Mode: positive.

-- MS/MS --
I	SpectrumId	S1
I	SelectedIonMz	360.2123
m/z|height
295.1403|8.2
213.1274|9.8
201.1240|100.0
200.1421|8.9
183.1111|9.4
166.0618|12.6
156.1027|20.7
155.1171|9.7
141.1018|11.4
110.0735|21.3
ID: Likely formula C16H29N3O6 ([M+H]+, ion C16H30N3O6+). Estimated probability 0.71. Observed at 2.9 min.
Peaks: 141.1018 C7H13N2O+; 156.1027 C8H14NO2+; 166.0618 C7H8N3O2+ (C9H22O4 lost); 201.1240 C9H17N2O3+ (C7H13NO3 lost); 213.1274 C15H17O+ (CH13N3O5 lost)

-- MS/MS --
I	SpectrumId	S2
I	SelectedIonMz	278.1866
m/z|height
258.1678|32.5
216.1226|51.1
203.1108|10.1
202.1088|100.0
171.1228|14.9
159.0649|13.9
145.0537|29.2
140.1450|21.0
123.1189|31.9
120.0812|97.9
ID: Low-mass fragments fit 140.1450 C9H18N+, 120.0812 C8H10N+. Possible markers: 120.0812 (phenylalanine immonium). No formula scored well. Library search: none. Observed at 3.0 min.

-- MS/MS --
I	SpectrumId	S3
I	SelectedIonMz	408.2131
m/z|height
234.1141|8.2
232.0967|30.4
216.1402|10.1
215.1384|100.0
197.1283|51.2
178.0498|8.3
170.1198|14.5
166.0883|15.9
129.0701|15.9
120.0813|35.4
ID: [M+H]+ of C20H29N3O6; a weak lead is Glu-Ile-Phe, CCC(C)C(NC(=O)C(N)CCC(=O)O)C(=O)NC(Cc1ccccc1)C(=O)O or something close to it. Likely class: Polypeptides. Estimated probability 0.52. Observed at 3.0 min.
Peaks: 120.0813 C8H10N+; 129.0701 C10H9+; 178.0498 C9H8NO3+; 197.1283 C10H17N2O2+; 215.1384 C10H19N2O3+ (C10H11NO3 lost); 232.0967 C13H14NO3+ (C7H16N2O3 lost); 234.1141 C13H16NO3+ (C7H14N2O3 lost)
Structure candidates for C20H29N3O6 [M+H]+, most likely first: Glu-Ile-Phe, CCC(C)C(NC(=O)C(N)CCC(=O)O)C(=O)NC(Cc1ccccc1)C(=O)O, p=0.23; Glu-Leu-Phe, CC(C)CC(NC(=O)C(N)CCC(=O)O)C(=O)NC(Cc1ccccc1)C(=O)O, p=0.05; not listed, p=0.72

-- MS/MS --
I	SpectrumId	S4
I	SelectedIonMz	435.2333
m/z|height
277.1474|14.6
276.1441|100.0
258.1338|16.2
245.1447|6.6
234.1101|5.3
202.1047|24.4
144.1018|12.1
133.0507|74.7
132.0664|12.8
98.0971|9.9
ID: Low-mass fragments fit 132.0664 C5H10NO3+, 98.0971 C6H12N+. No formula scored well. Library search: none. Observed at 3.1 min.

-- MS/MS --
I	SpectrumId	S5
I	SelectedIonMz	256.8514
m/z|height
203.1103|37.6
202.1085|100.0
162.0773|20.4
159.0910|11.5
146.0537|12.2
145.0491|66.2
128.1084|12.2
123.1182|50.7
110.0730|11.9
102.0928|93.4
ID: No formula scored well. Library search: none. Observed at 3.0 min.

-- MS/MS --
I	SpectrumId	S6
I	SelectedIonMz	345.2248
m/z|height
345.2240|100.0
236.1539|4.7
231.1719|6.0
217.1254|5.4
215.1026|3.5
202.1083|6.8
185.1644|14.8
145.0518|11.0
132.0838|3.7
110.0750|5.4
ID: No formula scored well. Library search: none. Observed at 3.1 min.

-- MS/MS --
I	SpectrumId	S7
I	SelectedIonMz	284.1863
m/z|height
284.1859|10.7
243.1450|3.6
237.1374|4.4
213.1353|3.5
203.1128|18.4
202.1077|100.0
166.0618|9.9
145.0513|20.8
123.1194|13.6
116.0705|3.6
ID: Best ion formula, uncertain: C15H26NO4+. This scan alone may not settle the call. Estimated probability 0.85. Observed at 3.0 min.
Peaks: 202.1077 C9H16NO4+ (C6H10 lost); 284.1859 C15H26NO4+ (precursor)

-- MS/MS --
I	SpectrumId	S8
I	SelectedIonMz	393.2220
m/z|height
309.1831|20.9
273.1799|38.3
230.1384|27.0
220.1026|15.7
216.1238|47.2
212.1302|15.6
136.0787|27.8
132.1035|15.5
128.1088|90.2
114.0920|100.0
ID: Low-mass fragments fit 132.1035 C6H14NO2+. No formula scored well. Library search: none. Observed at 2.9 min.

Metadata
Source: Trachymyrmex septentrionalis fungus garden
Mass spectrometer: maXis
Method: C18 reversed phase, ESI positive, maXis Q-TOF
Extract: dichloromethane:methanol 2:1
Material: fungus garden
Study: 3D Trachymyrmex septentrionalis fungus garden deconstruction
